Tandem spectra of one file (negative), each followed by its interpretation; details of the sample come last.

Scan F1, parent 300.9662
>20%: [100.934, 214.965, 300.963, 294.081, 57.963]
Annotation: Likely inorganic or metal-containing ion. Confidence 0.65. tR 16 s. Energy setting: 30.

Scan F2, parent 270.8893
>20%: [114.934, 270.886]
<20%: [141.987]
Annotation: Likely inorganic or metal-containing ion. Confidence 0.80. tR 16 s. Energy setting: 30.

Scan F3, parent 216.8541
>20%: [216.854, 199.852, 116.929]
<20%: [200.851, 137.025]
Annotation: Likely inorganic or metal-containing ion. Confidence 0.80. tR 16 s. Energy setting: 30.

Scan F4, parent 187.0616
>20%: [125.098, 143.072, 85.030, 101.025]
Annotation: Tentative composition C8H11O5-. Confidence 0.85. tR 16 s. Energy setting: 30.
Annotated peaks: m/z 85.030 C4H5O2-; m/z 101.025 C4H5O3-; m/z 143.072 C7H11O3-

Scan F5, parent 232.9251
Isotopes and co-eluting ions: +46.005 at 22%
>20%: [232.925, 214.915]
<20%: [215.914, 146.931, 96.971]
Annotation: Likely inorganic or metal-containing ion. Confidence 0.65. tR 17 s. Energy setting: 30.

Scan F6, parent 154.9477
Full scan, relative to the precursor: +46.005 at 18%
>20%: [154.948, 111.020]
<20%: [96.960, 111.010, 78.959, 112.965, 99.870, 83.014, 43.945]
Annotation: No confident match or formula. tR 17 s. Energy setting: 30.

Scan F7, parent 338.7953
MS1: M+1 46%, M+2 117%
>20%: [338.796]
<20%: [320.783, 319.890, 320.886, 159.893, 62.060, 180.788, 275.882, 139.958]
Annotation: Likely inorganic or metal-containing ion. Confidence 0.65. tR 17 s. Energy setting: 30.

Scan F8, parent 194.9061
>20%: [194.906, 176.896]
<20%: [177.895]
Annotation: Likely inorganic or metal-containing ion. Confidence 0.80. tR 18 s. Energy setting: 30.

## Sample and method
Acquired on: Thermo Orbitrap Exploris 120
Run details: strain: isolate D73; treatment: psychrophilic isolate inoculated, 6.5 C for 10 days; group: psychrophile; material: sterilized milk culture; method: negative ion mode; chromatography: Reversed phase; ACQUITY UPLC HSS T3 (150 x 2.1mm,1.8um)
Data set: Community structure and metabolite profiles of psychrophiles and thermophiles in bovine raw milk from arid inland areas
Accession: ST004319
